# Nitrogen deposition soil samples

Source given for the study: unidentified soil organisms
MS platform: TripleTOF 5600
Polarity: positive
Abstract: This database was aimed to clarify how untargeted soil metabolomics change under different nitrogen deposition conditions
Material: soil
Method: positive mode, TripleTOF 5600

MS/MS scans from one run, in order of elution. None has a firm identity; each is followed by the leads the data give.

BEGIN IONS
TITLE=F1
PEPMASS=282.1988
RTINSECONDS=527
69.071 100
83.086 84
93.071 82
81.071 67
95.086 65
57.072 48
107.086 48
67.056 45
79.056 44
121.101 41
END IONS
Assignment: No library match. Ranked ion formulas (unconfirmed): C15H28N3S+ (69% of fragment height). By mass alone: 121.101 C9H13+, 107.086 C8H11+, 95.086 C7H11+, 93.071 C7H9+, 83.086 C6H11+, 81.071 C6H9+, 79.056 C6H7+, 69.071 C5H9+.

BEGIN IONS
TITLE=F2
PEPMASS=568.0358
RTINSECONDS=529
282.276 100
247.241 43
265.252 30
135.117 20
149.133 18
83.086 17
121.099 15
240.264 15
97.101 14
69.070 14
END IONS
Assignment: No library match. Formula: undetermined. By mass alone: 97.101 C7H13+, 83.086 C6H11+, 69.070 C5H9+.

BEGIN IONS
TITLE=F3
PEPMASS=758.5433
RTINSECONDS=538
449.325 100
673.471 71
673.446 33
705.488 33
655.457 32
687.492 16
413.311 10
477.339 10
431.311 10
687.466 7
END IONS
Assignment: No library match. Ranked ion formulas (unconfirmed): C45H77NO6P+ (97% of fragment height). Top candidate: [M+H]+ of C45H76NO6P. Assuming C45H77NO6P+: fragment formulas: 687.492 C45H68O3P+, 673.471 C44H66O3P+.

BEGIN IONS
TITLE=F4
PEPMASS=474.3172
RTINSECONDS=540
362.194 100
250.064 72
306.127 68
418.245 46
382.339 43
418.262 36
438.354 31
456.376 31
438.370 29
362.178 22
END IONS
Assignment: Best ion formula, uncertain: C28H45NO3P+. This scan alone may not settle the call. Much of the strong signal is not assigned to this ion.

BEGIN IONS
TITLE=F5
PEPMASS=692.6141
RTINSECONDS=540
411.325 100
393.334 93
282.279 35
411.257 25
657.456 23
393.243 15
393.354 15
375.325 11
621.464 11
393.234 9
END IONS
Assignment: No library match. Formula: undetermined.

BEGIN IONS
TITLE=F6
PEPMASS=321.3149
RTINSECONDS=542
321.317 100 C22H41O+ (precursor)
69.072 35
55.055 31 C4H7+
95.085 27 C7H11+
93.070 27 C7H9+
123.118 26 C9H15+
81.072 21
97.111 18
135.114 16
83.087 13 C6H11+
END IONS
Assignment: Best ion formula, uncertain: C22H41O+.
Candidates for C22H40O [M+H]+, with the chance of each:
docosa-6,15-dien-2-one, CCCCCCC=CCCCCCCCC=CCCCC(C)=O, p=0.05
other, p=0.95

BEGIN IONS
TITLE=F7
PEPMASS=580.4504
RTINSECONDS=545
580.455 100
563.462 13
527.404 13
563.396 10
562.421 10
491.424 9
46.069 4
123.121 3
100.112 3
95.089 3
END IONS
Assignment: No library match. Formula: undetermined. By mass alone: 100.112 C6H14N+.

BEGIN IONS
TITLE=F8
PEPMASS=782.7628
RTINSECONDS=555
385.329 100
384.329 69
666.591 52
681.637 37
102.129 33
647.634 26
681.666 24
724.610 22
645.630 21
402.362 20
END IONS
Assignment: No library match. Formula: undetermined. By mass alone: 102.129 C6H16N+.

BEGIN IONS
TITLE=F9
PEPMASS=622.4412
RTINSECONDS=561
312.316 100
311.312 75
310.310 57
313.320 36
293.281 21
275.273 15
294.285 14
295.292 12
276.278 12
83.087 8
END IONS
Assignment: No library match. Formula: undetermined. By mass alone: 83.087 C6H11+.

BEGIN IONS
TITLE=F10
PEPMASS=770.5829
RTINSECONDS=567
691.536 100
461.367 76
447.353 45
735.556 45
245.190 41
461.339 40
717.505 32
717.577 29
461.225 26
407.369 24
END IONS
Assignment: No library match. Formula: undetermined.

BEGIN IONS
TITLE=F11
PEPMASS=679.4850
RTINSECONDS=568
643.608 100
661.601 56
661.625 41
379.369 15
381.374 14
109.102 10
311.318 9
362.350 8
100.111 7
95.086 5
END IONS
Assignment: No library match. Formula: undetermined. By mass alone: 109.102 C8H13+, 100.111 C6H14N+, 95.086 C7H11+.

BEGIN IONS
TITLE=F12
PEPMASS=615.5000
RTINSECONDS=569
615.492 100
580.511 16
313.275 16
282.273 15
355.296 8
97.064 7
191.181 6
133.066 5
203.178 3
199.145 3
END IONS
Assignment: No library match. Formula: undetermined.

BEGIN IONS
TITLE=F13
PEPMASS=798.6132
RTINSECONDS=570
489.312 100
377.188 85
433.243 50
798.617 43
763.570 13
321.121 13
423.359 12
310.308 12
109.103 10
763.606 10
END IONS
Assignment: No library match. Formula: undetermined. Losses from the precursor: H2O + NH3 to 763.570. By mass alone: 109.103 C8H13+.

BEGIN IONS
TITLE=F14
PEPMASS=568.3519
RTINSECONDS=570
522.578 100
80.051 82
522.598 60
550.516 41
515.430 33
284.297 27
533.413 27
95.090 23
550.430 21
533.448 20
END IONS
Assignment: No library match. Formula: undetermined. By mass alone: 80.051 C5H6N+.

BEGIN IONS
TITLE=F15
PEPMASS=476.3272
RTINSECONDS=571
347.174 100 C20H28O3P+
459.301 48 C28H44O3P+ (NH3 lost)
403.236 42 C24H36O3P+ (C4H11N lost)
291.115 35 C16H20O3P+
235.048 27
441.369 4
441.332 3
431.351 3
195.037 3
143.087 2
END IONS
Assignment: [M+NH4]+ of C28H43O3P; best candidate, uncertain: bis(2,4-ditert-butylphenyl) hydrogen phosphite, CC(C)(C)c1ccc(OP(O)Oc2ccc(C(C)(C)C)cc2C(C)(C)C)c(C(C)(C)C)c1.
Candidates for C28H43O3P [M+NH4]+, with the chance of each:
bis(2,4-ditert-butylphenyl) hydrogen phosphite, CC(C)(C)c1ccc(OP(O)Oc2ccc(C(C)(C)C)cc2C(C)(C)C)c(C(C)(C)C)c1, p=0.56
other, p=0.44

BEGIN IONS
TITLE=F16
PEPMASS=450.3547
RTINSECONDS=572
133.065 100 C9H9O+
181.086 84 C10H13O3+
147.080 76 C10H11O+
107.050 46 C7H7O+
223.139 38
145.061 33
121.064 23 C8H9O+
105.069 16 C8H9+
135.078 16
60.085 16
END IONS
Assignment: Best ion formula, uncertain: C27H48NO4+.

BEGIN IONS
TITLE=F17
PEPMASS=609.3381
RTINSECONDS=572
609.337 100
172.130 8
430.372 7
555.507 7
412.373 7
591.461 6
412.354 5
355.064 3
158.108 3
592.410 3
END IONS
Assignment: Ion formula C34H50NaO8+; adduct and structure open. Another ion of the same compound would help confirm this.

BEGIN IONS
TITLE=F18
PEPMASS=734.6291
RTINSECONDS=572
717.596 100 C45H81O6+ (NH3 lost)
681.585 95 C45H77O4+ (2 H2O + NH3 lost)
663.593 57 C42H79O5+ (C3H5NO lost)
681.621 42
384.319 42
310.302 36
401.346 32
707.636 32
417.343 29
372.314 27 C21H42NO4+
END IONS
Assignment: Best ion formula, uncertain: C45H84NO6+.

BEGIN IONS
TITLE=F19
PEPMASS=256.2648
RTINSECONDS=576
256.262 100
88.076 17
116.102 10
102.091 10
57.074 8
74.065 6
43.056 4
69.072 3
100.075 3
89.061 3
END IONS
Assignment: Ion formula C16H34NO+; adduct and structure open. This scan alone may not settle the call.

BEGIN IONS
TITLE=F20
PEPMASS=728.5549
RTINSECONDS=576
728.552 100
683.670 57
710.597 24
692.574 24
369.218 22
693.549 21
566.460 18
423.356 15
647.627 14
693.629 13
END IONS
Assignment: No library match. Formula: undetermined. Losses from the precursor: HCl to 692.574.

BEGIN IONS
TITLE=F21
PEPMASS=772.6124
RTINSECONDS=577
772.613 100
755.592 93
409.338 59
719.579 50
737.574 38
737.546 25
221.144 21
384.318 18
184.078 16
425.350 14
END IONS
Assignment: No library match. Formula: undetermined. Losses from the precursor: H2O + NH3 to 737.574.

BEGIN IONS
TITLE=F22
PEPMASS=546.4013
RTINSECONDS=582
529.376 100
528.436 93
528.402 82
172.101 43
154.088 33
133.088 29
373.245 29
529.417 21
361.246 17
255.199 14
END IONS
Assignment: Best ion formula, uncertain: C29H56NO8+. This spectrum alone may not be enough to confirm it.

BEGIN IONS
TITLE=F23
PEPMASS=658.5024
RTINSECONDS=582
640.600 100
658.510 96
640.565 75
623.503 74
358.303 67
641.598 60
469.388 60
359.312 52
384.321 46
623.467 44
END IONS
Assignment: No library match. Formula: undetermined. Losses from the precursor: H2O + NH3 to 623.467.

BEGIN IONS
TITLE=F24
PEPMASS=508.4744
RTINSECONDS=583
490.462 100 C32H60NO2+ (H2O lost)
467.340 39
207.101 39
119.052 20
121.098 10
END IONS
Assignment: Best ion formula, uncertain: C32H62NO3+. May be an in-source fragment.

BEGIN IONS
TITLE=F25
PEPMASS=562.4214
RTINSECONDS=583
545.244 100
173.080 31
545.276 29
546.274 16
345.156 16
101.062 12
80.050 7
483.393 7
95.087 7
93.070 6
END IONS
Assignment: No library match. Formula: undetermined. By mass alone: 95.087 C7H11+, 80.050 C5H6N+.

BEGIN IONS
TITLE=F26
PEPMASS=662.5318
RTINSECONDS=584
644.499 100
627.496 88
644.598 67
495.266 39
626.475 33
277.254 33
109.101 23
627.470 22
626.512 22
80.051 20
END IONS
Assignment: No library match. Formula: undetermined. Losses from the precursor: H2O + NH3 to 627.496, 2 H2O to 626.512. By mass alone: 80.051 C5H6N+.

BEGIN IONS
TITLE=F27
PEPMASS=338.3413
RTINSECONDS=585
338.338 100 C22H44NO+ (precursor)
69.070 61 C5H9+
83.085 58 C6H11+
97.100 50 C7H13+
321.311 47
95.085 38 C7H11+
303.301 38
81.070 37 C6H9+
55.056 29 C4H7+
135.115 29
END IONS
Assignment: Likely formula C22H43NO ([M+H]+, ion C22H44NO+). Class: Fatty Acyls.

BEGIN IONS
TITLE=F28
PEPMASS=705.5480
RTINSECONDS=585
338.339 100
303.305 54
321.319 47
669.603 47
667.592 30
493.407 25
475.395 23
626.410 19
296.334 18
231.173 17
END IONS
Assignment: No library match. Formula: undetermined.

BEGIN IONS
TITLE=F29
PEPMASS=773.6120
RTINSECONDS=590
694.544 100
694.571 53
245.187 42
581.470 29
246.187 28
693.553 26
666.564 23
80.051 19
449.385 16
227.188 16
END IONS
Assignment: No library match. Formula: undetermined. By mass alone: 80.051 C5H6N+.

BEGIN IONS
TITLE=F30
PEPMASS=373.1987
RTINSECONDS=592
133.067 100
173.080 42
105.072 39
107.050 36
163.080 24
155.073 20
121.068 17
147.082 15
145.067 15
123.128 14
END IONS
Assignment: Likely formula C22H28O5 ([M+H]+, ion C22H29O5+).

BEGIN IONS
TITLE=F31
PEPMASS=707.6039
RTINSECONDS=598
707.605 100 C44H80N2NaO3+ (precursor)
381.383 27 C24H49N2O+
645.628 14
364.360 6 C24H46NO+
245.188 4
594.471 3
689.533 3
463.403 2 C30H52N2Na+
100.114 2 C6H14N+
117.138 2 C6H17N2+
END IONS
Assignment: Likely formula C44H80N2O3 ([M+Na]+, ion C44H80N2NaO3+). Another ion of the same compound would help confirm this.

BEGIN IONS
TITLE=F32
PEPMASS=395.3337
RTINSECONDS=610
175.145 100
186.129 88
159.119 82
147.116 79 C11H15+
173.094 71 C12H13O+
170.108 70
105.070 66 C8H9+
81.071 63 C6H9+
209.151 62
83.086 54 C6H11+
END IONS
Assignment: Best ion formula, uncertain: C28H43O+. Another ion of the same compound would help confirm this.

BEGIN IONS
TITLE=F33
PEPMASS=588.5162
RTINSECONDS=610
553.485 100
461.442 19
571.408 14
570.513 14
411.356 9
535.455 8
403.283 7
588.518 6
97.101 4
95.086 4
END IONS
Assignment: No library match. Ranked ion formulas (unconfirmed): C34H70NO6+ (57% of fragment height).

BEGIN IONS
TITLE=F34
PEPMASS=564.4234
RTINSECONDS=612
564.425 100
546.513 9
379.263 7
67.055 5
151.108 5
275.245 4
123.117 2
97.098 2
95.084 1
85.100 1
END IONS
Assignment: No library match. Formula: undetermined. By mass alone: 85.100 C6H13+, 67.055 C5H7+.
